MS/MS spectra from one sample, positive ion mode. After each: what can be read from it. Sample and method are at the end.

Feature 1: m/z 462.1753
130.063,1%
154.065,2%
171.090,11% C11H11N2+
199.086,100% C12H11N2O+
200.095,2%
215.012,2%
228.075,16% C12H10N3O2+
240.077,4% C13H10N3O2+
426.152,8% C24H20N5O3+ loss of 2 H2O
-> Ion C24H24N5O5+, likely [M+H]+ of C24H23N5O5; structure open. Class: Diazanaphthalenes. A better scan would help confirm this. Confidence 0.81. Retention 2.4 min.
Ranked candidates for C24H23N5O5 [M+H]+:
14% 3-hydroxyfumiquinazoline a, CC1NC2N(C1=O)c1ccccc1C2(O)CC1C(=O)NC(C)(O)c2nc3ccccc3c(=O)n21
86% something else

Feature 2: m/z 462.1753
144.081,4%
155.080,2%
159.091,2%
171.055,5% C10H7N2O+
171.091,100% C11H11N2+
199.086,28% C12H11N2O+
200.082,2%
228.077,12% C12H10N3O2+
229.258,2%
240.074,4%
-> Composition C24H24N5O5+; not identified further. A better scan would help confirm this. Confidence 0.98. Retention 2.4 min.

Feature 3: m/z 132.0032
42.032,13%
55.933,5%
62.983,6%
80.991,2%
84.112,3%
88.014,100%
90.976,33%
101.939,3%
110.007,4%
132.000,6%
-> Reads as salt cluster ion (C3H4NO2Na2+). A better scan would help confirm this. Confidence 0.95. Retention 2.4 min.

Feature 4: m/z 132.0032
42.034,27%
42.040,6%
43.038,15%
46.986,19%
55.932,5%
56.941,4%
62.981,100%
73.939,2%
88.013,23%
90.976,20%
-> Reads as inorganic or metal-containing ion. Confidence 0.80. Retention 2.4 min.

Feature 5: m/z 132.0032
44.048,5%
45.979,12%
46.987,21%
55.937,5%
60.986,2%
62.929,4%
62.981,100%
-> Reads as inorganic or metal-containing ion. Confidence 0.80. Retention 2.4 min.

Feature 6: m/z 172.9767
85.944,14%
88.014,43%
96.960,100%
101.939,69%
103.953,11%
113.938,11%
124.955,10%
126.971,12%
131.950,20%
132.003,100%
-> Reads as inorganic or metal-containing ion. Confidence 0.80. Retention 2.4 min.

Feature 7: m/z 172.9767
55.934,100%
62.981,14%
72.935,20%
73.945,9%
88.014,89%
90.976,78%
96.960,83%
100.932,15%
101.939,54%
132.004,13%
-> Reads as inorganic or metal-containing ion. Confidence 0.80. Retention 2.4 min.

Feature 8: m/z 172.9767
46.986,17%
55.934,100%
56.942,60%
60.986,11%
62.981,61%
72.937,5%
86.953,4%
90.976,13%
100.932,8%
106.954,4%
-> Reads as inorganic or metal-containing ion. Confidence 0.80. Retention 2.4 min.

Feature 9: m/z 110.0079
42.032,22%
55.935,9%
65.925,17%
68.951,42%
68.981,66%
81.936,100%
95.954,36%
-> Reads as inorganic or metal-containing ion. Confidence 0.80. Retention 2.5 min.

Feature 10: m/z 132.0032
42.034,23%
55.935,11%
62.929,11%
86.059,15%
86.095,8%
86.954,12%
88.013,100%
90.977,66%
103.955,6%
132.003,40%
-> Reads as inorganic or metal-containing ion. A better scan would help confirm this. Confidence 0.78. Retention 2.5 min.

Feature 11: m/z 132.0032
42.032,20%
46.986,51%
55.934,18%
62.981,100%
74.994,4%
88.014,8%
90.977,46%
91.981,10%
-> Reads as inorganic or metal-containing ion. Confidence 0.80. Retention 2.5 min.

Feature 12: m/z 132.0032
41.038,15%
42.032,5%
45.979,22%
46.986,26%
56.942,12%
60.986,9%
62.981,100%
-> Reads as inorganic or metal-containing ion. Confidence 0.80. Retention 2.5 min.

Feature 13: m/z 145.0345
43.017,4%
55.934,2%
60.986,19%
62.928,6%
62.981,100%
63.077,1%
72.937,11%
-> Reads as inorganic or metal-containing ion. Confidence 0.80. Retention 2.5 min.

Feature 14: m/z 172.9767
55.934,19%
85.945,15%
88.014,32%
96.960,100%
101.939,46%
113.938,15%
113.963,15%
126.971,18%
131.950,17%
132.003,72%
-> Reads as inorganic or metal-containing ion. Confidence 0.80. Retention 2.5 min.

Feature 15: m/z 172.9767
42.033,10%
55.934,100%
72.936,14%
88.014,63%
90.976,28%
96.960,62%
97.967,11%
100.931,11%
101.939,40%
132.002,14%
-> Reads as inorganic or metal-containing ion. Confidence 0.80. Retention 2.5 min.

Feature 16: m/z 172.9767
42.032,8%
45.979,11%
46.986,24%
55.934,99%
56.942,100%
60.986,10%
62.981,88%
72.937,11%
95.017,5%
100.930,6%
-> Reads as inorganic or metal-containing ion. Confidence 0.80. Retention 2.5 min.

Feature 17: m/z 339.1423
91.052,2%
184.960,2%
225.055,4%
285.112,2%
303.121,100% C17H19O5+ loss of 2 H2O
303.321,2%
304.124,4%
321.133,61% C17H21O6+ loss of H2O
321.170,2%
339.143,37% C17H23O7+ precursor
-> Ion formula probably C17H23O7+. This ion alone may not settle the call. Confidence 0.74. Retention 2.5 min.

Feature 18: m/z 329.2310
81.069,80% C6H9+
83.085,52% C6H11+
93.068,71% C7H9+
95.086,51% C7H11+
107.085,81% C8H11+
109.100,57% C8H13+
121.101,46% C9H13+
135.116,50% C10H15+ loss of C8H18O5
149.133,100% C11H17+ loss of C7H16O5
189.162,62%
-> Composition C18H33O5+; not identified further. A better scan would help confirm this. Confidence 0.98. Retention 2.5 min.

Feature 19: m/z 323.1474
109.099,3% C8H13+
157.082,2%
175.041,2% C10H7O3+ loss of C7H16O3
193.046,5%
219.066,3% C12H11O4+ loss of C5H12O2
259.132,3% C16H19O3+ loss of CH2O2 + H2O
269.114,5% C17H17O3+ loss of 3 H2O
287.127,48% C17H19O4+ loss of 2 H2O
305.137,32% C17H21O5+ loss of H2O
323.148,100% C17H23O6+ precursor
-> Ion formula probably C17H23O6+. Confidence 0.74. Retention 2.5 min.

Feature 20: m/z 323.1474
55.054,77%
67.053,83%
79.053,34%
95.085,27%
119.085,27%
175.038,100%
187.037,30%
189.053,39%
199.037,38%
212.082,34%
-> Reads as metal adduct ion. Confidence 0.61. Retention 2.5 min.

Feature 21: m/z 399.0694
165.053,4% C9H9O3+
166.058,4%
297.076,5% C17H13O5+ loss of C3H2O4
303.049,14% C15H11O7+ loss of C5H4O2
325.069,35% C18H13O6+ loss of C2H2O3
343.081,6% C18H15O7+ loss of C2O2
353.064,70% C19H13O7+ loss of CH2O2
381.060,100% C20H13O8+ loss of H2O
382.065,4%
399.069,4% C20H15O9+ precursor
-> Ion C20H15O9+, likely [M+H]+ of C20H14O9; structure open. Confidence 0.86. Retention 2.5 min.
Ranked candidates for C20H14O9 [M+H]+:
6% COc1cc(OC)c2c(c1)C(=O)c1c(O)c3c(c(O)c1C2=O)C1(O)C=COC1O3 (in silico)
4% COc1c(C=O)c(C=O)c2c(C=O)c(C(C)C(=O)O)c(C=O)c(C=O)c2c1C=O
90% something else

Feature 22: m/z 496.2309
150.091,40% C9H12NO+
159.116,19% C12H15+
196.095,42% C10H14NO3+
199.110,67% C14H15O+
201.125,14% C14H17O+
227.106,100% C15H15O2+
237.127,29% C17H17O+
245.118,36% C15H17O3+
255.137,32% C17H19O2+
283.132,22% C18H19O3+
-> Ion formula probably C28H34NO7+. This ion alone may not settle the call. Confidence 0.72. Retention 2.5 min.

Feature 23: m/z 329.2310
95.085,50% C7H11+
98.984,29%
109.101,77% C8H13+
165.163,71% C12H21+ loss of C6H12O5
183.173,34% C12H23O+ loss of C6H10O4
189.163,42%
229.194,47% C17H25+ loss of CH8O5
275.199,74% C18H27O2+ loss of 3 H2O
293.210,49% C18H29O3+ loss of 2 H2O
311.221,100% C18H31O4+ loss of H2O
-> Ion formula probably C18H33O5+. Confidence 0.81. Retention 2.6 min.
Ranked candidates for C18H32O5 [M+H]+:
14% CCCCCC1CCCCCC(O)CC(O)C(O)C=CC(=O)O1
7% Aspicilin, CC1CCCCCCCCCCC(O)C(O)C(O)C=CC(=O)O1
79% something else

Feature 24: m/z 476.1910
59.060,2%
101.070,18% C4H9N2O+
119.085,16% C9H11+
135.080,5% C9H11O+
147.064,2%
185.106,7% C12H13N2+
213.101,100% C13H13N2O+
228.076,8% C12H10N3O2+
376.258,2%
440.170,10% C25H22N5O3+ loss of 2 H2O
-> Ion C25H26N5O5+, likely [M+H]+ of C25H25N5O5; structure open. Class: Diazanaphthalenes. A better scan would help confirm this. Confidence 0.90. Retention 2.6 min.
Ranked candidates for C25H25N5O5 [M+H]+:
13% CC1(C)NC2N(C1=O)c1ccccc1C2(O)CC1C(=O)NC(C)(O)c2nc3ccccc3c(=O)n21 (in silico)
87% something else

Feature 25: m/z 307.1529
43.054,57% C3H7+
55.054,84% C4H7+
69.070,32% C5H9+
173.022,35%
174.029,24%
175.038,100% C10H7O3+ loss of C7H16O2
187.039,78%
189.053,33% C11H9O3+ loss of C6H14O2
191.035,36% C10H7O4+ loss of C7H16O
201.054,30%
-> Ion C17H23O5+, likely [M+H]+ of C17H22O5; structure open. A better scan would help confirm this. Confidence 0.87. Retention 2.6 min.
Ranked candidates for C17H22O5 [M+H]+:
14% CCCCCCCC1CC2=CC(=O)C(C(=O)O)=C(O)C2=CO1
86% something else

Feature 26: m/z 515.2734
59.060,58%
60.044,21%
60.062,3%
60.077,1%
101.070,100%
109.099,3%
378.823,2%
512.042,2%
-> Fragments with one fitting formula: 101.070 C4H9N2O+, 60.044 C2H6NO+, 59.060 C2H7N2+. Retention 2.7 min.

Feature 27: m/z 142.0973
42.033,100% C2H4N+ loss of C4H8N2O
43.017,73% C2H3O+ loss of C4H9N3
56.943,4%
59.060,36% C2H7N2+ loss of C4H5NO
60.043,11% C2H6NO+ loss of C4H6N2
-> Ion C6H12N3O+, likely [M+H]+ of C6H11N3O; structure open. Confidence 0.87. Retention 2.7 min.

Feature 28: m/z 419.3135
57.070,48% C4H9+
71.085,86% C5H11+
85.101,38% C6H13+
127.149,25% C9H19+
149.023,100% C8H5O3+
293.168,13%
-> Likely Diisononyl phthalate, CC(C)CCCCCCOC(=O)c1ccccc1C(=O)OCCCCCCC(C)C or a close isomer (C26H42O4, [M+H]+). Class: Benzene and substituted derivatives. A better scan would help confirm this. Confidence 0.71. Retention 2.7 min.
Ranked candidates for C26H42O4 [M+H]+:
71% Diisononyl phthalate, CC(C)CCCCCCOC(=O)c1ccccc1C(=O)OCCCCCCC(C)C
7% Bis(3,5,5-trimethylhexyl) phthalate, CC(CCOC(=O)c1ccccc1C(=O)OCCC(C)CC(C)(C)C)CC(C)(C)C
22% something else

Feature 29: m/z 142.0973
42.033,80% C2H4N+ loss of C4H8N2O
42.064,4%
43.017,100% C2H3O+ loss of C4H9N3
59.059,27% C2H7N2+ loss of C4H5NO
68.964,16%
-> Ion C6H12N3O+, likely [M+H]+ of C6H11N3O; structure open. Confidence 0.87. Retention 2.7 min.

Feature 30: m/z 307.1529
87.044,13% C4H7O2+
107.069,2%
195.121,4%
271.131,4% C17H19O3+ loss of 2 H2O
289.142,100% C17H21O4+ loss of H2O
289.704,3%
289.758,2%
290.188,2%
307.153,83% C17H23O5+ precursor
-> Ion formula probably C17H23O5+. Confidence 0.68. Retention 2.7 min.
Ranked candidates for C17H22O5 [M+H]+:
20% 5-Oxolasiodiplodin, COc1cc(O)cc2c1C(=O)OC(C)CC(=O)CCCCC2
4% COc1cc(O)cc2c1C(=O)OC(C)CCC(=O)CCCC2
76% something else

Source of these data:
Source: Penicillium atrosanguineum
MS platform: 6545 Q-TOF LC/MS
Run details: extract: methanol 1:1; genotype: wild type; strain: 34669; time: 11 days; medium: PDB Difco
Dataset: Phoenicin switch: Penicillium atrosanguineum on various growth media dataset 2
